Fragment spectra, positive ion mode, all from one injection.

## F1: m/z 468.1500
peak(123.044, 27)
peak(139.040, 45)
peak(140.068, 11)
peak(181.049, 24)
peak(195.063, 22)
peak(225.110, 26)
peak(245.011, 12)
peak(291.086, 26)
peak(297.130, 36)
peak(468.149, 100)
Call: Tentative composition C21H26NO11+. Class: Flavonoids. Estimated probability 0.81. Elutes at 1.1 min.
Peaks:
- 468.149 C21H26NO11+ (precursor)
- 291.086 C15H15O6+
- 181.049 C9H9O4+
- 139.040 C7H7O3+
- 123.044 C7H7O2+

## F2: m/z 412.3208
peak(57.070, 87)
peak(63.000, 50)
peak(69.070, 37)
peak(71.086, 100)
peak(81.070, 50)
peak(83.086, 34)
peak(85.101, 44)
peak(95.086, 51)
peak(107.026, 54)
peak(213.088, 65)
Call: Tentative composition C27H42NO2+. Estimated probability 0.57. Elutes at 5.2 min.
Peaks:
- 95.086 C7H11+
- 85.101 C6H13+
- 83.086 C6H11+
- 81.070 C6H9+
- 71.086 C5H11+
- 69.070 C5H9+
- 57.070 C4H9+

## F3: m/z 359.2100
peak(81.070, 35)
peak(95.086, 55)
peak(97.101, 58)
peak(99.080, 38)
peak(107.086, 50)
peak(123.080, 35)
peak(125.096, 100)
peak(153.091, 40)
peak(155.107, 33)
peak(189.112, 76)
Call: Small ions: 107.086 C8H11+, 97.101 C7H13+, 95.086 C7H11+, 81.070 C6H9+. Ranked ion formulas (unconfirmed): C16H31N4O3S+ (100% of fragment height). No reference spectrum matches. Elutes at 3.1 min.

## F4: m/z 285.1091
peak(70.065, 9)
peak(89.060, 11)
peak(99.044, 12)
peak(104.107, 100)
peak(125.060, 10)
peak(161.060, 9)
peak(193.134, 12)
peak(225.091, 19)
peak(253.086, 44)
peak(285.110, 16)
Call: Tentative composition C15H18NaO4+. This ion alone may not settle the call. Elutes at 1.6 min.

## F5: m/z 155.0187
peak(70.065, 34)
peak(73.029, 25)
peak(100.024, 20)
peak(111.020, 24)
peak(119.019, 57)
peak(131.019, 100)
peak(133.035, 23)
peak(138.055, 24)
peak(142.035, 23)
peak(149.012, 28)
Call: No formula scored well. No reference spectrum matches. Elutes at 0.3 min.

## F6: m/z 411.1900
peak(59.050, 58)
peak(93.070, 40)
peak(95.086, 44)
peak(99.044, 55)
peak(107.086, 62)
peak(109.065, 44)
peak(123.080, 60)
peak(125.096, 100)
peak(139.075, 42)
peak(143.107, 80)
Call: Small ions: 107.086 C8H11+, 95.086 C7H11+, 93.070 C7H9+, 59.050 C3H7O+. Ranked ion formulas (unconfirmed): C23H27N2O5+ (100% of fragment height). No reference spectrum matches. Elutes at 2.7 min.

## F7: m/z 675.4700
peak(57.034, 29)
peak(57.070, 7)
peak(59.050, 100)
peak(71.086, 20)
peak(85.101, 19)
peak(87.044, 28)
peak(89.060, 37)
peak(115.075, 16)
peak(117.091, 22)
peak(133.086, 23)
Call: Small ions: 89.060 C4H9O2+, 87.044 C4H7O2+, 85.101 C6H13+, 71.086 C5H11+, 59.050 C3H7O+, 57.070 C4H9+, 57.034 C3H5O+. No formula scored well. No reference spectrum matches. Elutes at 5.5 min.

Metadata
Organism or sample type: Homo sapiens
Acquired on: Q Exactive
Study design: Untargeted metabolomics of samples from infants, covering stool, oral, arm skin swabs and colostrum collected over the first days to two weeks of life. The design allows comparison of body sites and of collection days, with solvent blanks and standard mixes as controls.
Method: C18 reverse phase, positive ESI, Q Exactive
Extract: ethanol-water (9:1)
Time: day 4
Material: oral cavity swab
Keywords: SEED, untargeted metabolomics, fecal
MassIVE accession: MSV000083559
